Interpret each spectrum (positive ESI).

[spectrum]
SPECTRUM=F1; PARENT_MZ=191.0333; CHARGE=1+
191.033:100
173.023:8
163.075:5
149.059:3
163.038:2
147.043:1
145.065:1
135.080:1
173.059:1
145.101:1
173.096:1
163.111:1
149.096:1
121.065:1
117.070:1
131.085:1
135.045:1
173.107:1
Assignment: Ion C10H7O4+, likely [M+H]+ of C10H6O4; structure open. Retention 167 s.

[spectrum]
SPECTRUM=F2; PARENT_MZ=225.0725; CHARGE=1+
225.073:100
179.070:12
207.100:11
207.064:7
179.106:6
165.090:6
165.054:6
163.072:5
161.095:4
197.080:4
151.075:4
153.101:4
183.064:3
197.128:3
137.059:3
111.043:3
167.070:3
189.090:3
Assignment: Ion C9H14NaO5+, likely [M+Na]+ of C9H14O5; structure open. Retention 169 s.

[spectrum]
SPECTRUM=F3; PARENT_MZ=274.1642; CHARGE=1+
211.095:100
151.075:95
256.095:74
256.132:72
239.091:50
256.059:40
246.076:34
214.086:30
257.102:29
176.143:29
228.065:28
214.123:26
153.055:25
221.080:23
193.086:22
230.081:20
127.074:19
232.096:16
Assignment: Fragments with one fitting formula: 127.074 C7H11O2+. Retention 173 s.

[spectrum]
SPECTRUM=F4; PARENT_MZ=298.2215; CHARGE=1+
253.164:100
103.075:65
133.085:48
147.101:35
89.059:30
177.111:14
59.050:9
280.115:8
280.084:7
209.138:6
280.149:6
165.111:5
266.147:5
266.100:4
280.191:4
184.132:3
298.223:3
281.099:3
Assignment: Ion C13H32NO6+, likely [M+NH4]+ of C13H28O6; structure open. Class: Organooxygen compounds. (p = 0.89). Retention 179 s.
Peaks:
  59.050 C3H7O+
  89.059 C4H9O2+
  103.075 C5H11O2+
  133.085 C6H13O3+
  147.101 C7H15O3+
  165.111 C7H17O4+
  209.138 C9H21O5+ (C4H11NO lost)
  253.164 C11H25O6+ (C2H7N lost)
  298.223 precursor

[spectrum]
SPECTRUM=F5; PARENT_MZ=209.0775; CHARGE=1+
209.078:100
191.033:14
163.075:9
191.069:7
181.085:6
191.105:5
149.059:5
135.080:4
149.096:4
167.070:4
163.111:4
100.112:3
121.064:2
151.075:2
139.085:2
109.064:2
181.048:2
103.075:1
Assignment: Tentative composition C9H14NaO4+. The call may need more than this one scan. Retention 185 s.

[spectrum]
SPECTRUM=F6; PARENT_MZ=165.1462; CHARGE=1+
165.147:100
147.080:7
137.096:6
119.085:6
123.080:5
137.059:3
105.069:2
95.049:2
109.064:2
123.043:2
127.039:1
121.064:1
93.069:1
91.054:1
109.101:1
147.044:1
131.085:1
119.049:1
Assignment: Tentative composition C11H18N+. What was isolated is the M+1 isotope of that ion. Retention 186 s.

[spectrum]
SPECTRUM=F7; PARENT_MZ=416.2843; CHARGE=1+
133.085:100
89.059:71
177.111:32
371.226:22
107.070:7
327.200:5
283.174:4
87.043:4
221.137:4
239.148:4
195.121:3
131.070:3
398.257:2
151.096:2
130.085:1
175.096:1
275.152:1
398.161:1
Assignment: Ion C18H42NO9+, likely [M+NH4]+ of C18H38O9; structure open. Class: Organooxygen compounds. (p = 0.83). Retention 187 s.
Peaks:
  89.059 C4H9O2+
  107.070 C4H11O3+
  133.085 C6H13O3+
  177.111 C8H17O4+
  283.174 C12H27O7+
  327.200 C14H31O8+ (C4H11NO lost)
  371.226 C16H35O9+ (C2H7N lost)
Chance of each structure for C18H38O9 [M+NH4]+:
  3,6,9,12,15,18,21,24-octaoxahexacosan-1-ol, CCOCCOCCOCCOCCOCCOCCOCCOCCO, p=41%
  other, p=59%

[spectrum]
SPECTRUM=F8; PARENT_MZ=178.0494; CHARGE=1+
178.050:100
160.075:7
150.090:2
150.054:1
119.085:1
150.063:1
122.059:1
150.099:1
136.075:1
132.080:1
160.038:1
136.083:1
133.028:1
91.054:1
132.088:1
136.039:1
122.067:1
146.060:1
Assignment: Tentative composition C9H8NO3+. The call may need more than this one scan. Retention 187 s.

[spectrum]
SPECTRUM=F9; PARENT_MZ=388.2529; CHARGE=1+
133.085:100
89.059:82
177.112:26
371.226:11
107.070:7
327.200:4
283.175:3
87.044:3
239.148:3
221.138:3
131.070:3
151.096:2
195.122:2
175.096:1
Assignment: [M+NH4]+ of C16H34O9, probably Octaethylene glycol, OCCOCCOCCOCCOCCOCCOCCOCCO. Class: Organooxygen compounds. (p = 0.89). Retention 188 s.
Peaks:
  89.059 C4H9O2+ (piece *CCOCCO)
  107.070 C4H11O3+ (piece *OCCOCCO)
  133.085 C6H13O3+ (piece *CCOCCOCCO)
  177.112 C8H17O4+ (piece *CCOCCOCCOCCO)
  327.200 C14H31O8+ (piece *OCCOCCOCCOCCOCCOCCOCCO)
  371.226 C16H35O9+ (NH3 lost)
Chance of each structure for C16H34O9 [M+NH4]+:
  Octaethylene glycol, OCCOCCOCCOCCOCCOCCOCCOCCO, p=89%
  other, p=11%

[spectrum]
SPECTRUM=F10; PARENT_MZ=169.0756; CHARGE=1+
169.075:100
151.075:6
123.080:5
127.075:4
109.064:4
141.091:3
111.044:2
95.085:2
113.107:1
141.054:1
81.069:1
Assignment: Fragments with one fitting formula: 95.085 C7H11+, 81.069 C6H9+. Retention 191 s.

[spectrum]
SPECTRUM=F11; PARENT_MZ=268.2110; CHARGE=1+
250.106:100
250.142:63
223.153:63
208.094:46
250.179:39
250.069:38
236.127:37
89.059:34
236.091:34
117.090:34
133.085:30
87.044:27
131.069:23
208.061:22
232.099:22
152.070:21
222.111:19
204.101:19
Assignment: Tentative composition C12H30NO5+. A better scan would help confirm this. Retention 194 s.

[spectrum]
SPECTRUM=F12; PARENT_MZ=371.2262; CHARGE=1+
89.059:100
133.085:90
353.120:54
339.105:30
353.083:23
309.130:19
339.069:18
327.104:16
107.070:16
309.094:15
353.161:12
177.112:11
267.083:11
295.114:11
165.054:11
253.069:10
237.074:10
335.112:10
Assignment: The ion is C16H35O9+. Retention 196 s.

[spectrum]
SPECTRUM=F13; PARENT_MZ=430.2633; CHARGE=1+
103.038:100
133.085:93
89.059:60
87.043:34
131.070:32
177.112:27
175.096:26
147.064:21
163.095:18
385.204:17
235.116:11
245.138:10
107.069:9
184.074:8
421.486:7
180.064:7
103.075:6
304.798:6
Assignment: Tentatively CCOC(=O)COCCOCCOCCOCCOCCOCCOCCO (C18H36O10, [M+NH4]+). Class: Carboxylic acids and derivatives. (p = 0.67). Retention 198 s.
Peaks:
  87.043 C4H7O2+
  89.059 C4H9O2+
  103.038 C4H7O3+
  103.075 C5H11O2+
  107.069 C4H11O3+
  131.070 C6H11O3+
  133.085 C6H13O3+
  147.064 C6H11O4+
  163.095 C7H15O4+
  175.096 C8H15O4+
  177.112 C8H17O4+
  180.064 C9H10NO3+
  235.116 C10H19O6+
Chance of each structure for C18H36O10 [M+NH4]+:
  CCOC(=O)COCCOCCOCCOCCOCCOCCOCCO, p=67%
  COC(=O)CCOCCOCCOCCOCCOCCOCCOCCO, p=5%
  other, p=28%

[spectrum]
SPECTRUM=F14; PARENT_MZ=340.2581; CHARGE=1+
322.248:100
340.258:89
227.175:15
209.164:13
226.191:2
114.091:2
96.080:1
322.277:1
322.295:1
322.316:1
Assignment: [M+H]+ of C18H33N3O3, probably O=C1CCCCCNC(=O)CCCCCNC(=O)CCCCCN1. Class: Lactams. (p = 0.75). Retention 199 s.
Peaks:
  209.164 C12H21N2O+
  227.175 C12H23N2O2+
  322.248 C18H32N3O2+ (H2O lost)
  340.258 precursor
Chance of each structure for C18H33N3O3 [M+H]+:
  O=C1CCCCCNC(=O)CCCCCNC(=O)CCCCCN1, p=75%
  other, p=25%

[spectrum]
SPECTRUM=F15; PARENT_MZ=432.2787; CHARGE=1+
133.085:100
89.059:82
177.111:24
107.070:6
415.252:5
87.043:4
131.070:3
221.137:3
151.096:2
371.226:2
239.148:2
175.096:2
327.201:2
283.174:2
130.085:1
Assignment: [M+NH4]+ of C18H38O10, probably Nonaethylene glycol, OCCOCCOCCOCCOCCOCCOCCOCCOCCO. Class: Organooxygen compounds. (p = 0.88). Retention 204 s.
Peaks:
  87.043 C4H7O2+
  89.059 C4H9O2+ (piece *CCOCCO)
  107.070 C4H11O3+ (piece *OCCOCCO)
  133.085 C6H13O3+ (piece *CCOCCOCCO)
  177.111 C8H17O4+ (piece *CCOCCOCCOCCO)
  415.252 C18H39O10+ (NH3 lost)
Chance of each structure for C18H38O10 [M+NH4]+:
  Nonaethylene glycol, OCCOCCOCCOCCOCCOCCOCCOCCOCCO, p=88%
  other, p=12%

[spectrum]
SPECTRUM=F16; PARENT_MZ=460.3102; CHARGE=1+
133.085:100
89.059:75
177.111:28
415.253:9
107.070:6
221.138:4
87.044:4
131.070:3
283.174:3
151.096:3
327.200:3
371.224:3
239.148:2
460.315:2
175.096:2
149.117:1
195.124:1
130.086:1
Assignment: Tentatively PEG-10EO, CCOCCOCCOCCOCCOCCOCCOCCOCCOCCO (C20H42O10, [M+NH4]+). Class: Organooxygen compounds. (p = 0.54). Retention 205 s.
Peaks:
  89.059 C4H9O2+
  107.070 C4H11O3+
  133.085 C6H13O3+
  177.111 C8H17O4+
  221.138 C10H21O5+
  415.253 C18H39O10+ (C2H7N lost)
  460.315 precursor
Chance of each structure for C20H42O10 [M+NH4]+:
  PEG-10EO, CCOCCOCCOCCOCCOCCOCCOCCOCCOCCO, p=54%
  other, p=46%

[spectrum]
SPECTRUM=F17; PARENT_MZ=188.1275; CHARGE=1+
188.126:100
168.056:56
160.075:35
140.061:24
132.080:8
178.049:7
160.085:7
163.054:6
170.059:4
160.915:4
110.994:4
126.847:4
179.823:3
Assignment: The ion is C9H18NO3+. A better scan would help confirm this. Retention 211 s.

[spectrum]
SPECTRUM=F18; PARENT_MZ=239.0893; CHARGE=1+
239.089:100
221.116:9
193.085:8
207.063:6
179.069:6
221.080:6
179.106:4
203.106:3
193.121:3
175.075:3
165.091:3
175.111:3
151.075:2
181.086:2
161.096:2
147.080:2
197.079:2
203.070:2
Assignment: Tentative composition C10H16NaO5+. Retention 213 s.

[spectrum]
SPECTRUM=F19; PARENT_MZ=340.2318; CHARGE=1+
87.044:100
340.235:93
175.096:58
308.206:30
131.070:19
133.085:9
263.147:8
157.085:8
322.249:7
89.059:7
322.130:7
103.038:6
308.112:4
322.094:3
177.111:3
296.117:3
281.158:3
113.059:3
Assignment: Losses from the precursor: CH4O to 308.206. Ranked ion formulas (unconfirmed): C15H34NO7+, score 0.55. If C15H34NO7+: main product ions: 308.206 C14H30NO6+, 263.147 C12H23O6+, 175.096 C8H15O4+, 157.085 C8H13O3+, 133.085 C6H13O3+, 131.070 C6H11O3+, 103.038 C4H7O3+, 89.059 C4H9O2+, 87.044 C4H7O2+. Retention 215 s.

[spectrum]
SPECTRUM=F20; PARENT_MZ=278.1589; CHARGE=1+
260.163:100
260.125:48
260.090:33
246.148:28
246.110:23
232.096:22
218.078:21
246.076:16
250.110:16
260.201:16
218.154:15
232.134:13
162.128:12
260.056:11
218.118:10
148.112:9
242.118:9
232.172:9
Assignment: Tentative composition C12H24NO6+. Another ion of the same compound would help confirm this. Retention 215 s.

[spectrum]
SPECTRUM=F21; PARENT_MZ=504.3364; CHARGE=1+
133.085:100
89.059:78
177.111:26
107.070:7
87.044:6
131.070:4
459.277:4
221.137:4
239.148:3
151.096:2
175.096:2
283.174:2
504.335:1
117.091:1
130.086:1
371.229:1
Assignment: Tentatively CCOCCOCCOCCOCCOCCOCCOCCOCCOCCOCCO (C22H46O11, [M+NH4]+). Class: Organooxygen compounds. (p = 0.64). Retention 218 s.
Peaks:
  87.044 C4H7O2+
  89.059 C4H9O2+
  107.070 C4H11O3+
  131.070 C6H11O3+
  133.085 C6H13O3+
  177.111 C8H17O4+
  504.335 precursor
Chance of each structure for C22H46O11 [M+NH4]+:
  CCOCCOCCOCCOCCOCCOCCOCCOCCOCCOCCO, p=64%
  OCCOCCOCCOCCOCCCCOCCOCCOCCOCCOCCO, p=3%
  other, p=33%

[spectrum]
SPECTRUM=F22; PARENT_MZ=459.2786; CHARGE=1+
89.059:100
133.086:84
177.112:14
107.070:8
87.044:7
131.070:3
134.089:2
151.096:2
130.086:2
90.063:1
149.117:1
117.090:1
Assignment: [M+H]+ of C20H42O11, probably decaethylene glycol, OCCOCCOCCOCCOCCOCCOCCOCCOCCOCCO. Class: Organooxygen compounds. (p = 0.72). Retention 219 s.
Peaks:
  87.044 C4H7O2+
  89.059 C4H9O2+ (piece *CCOCCO)
  107.070 C4H11O3+ (piece *OCCOCCO)
  133.086 C6H13O3+ (piece *CCOCCOCCO)
  177.112 C8H17O4+ (piece *CCOCCOCCOCCO)
Chance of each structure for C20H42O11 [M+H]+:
  decaethylene glycol, OCCOCCOCCOCCOCCOCCOCCOCCOCCOCCO, p=72%
  other, p=28%

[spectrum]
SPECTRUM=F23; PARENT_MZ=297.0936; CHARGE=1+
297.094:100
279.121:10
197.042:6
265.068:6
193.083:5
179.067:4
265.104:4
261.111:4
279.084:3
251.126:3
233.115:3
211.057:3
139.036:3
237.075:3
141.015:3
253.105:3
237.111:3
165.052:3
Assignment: Ion C12H18NaO7+, likely [M+Na]+ of C12H18O7; structure open. (p = 0.86). Retention 223 s.
Peaks:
  139.036 C5H8NaO3+
  141.015 C4H6NaO4+
  165.052 C7H10NaO3+
  179.067 C8H12NaO3+
  193.083 C9H14NaO3+
  197.042 C7H10NaO5+
  211.057 C8H12NaO5+ (C4H6O2 lost)
  237.075 C12H13O5+ (H5NaO2 lost)
  265.068 C11H14NaO6+ (CH4O lost)
  297.094 precursor

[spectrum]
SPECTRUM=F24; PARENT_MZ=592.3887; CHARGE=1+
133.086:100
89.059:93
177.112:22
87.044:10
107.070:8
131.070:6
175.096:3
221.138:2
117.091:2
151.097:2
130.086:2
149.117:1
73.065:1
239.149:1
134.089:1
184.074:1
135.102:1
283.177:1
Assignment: Ion C26H58NO13+, likely [M+NH4]+ of C26H54O13; structure open. Class: Organooxygen compounds. (p = 0.77). Retention 240 s.
Peaks:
  87.044 C4H7O2+
  89.059 C4H9O2+
  107.070 C4H11O3+
  131.070 C6H11O3+
  133.086 C6H13O3+
  177.112 C8H17O4+
Chance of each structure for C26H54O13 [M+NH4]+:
  CCOCCOCCOCCOCCOCCOCCOCCOCCOCCOCCOCCOCCO, p=43%
  OCCOCCOCCOCCOCCOCCCCOCCOCCOCCOCCOCCOCCO, p=5%
  other, p=52%

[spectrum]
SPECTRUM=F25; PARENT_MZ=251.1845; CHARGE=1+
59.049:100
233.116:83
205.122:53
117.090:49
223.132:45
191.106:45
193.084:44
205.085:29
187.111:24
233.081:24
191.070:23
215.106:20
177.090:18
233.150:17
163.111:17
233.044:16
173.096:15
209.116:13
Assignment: Ion C12H27O5+, likely [M+H]+ of C12H26O5; structure open. Retention 246 s.

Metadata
Source given for the study: environmental samples
Acquired on: LTQ Orbitrap Elite
Sample: material: sea spray aerosol on filter
Title: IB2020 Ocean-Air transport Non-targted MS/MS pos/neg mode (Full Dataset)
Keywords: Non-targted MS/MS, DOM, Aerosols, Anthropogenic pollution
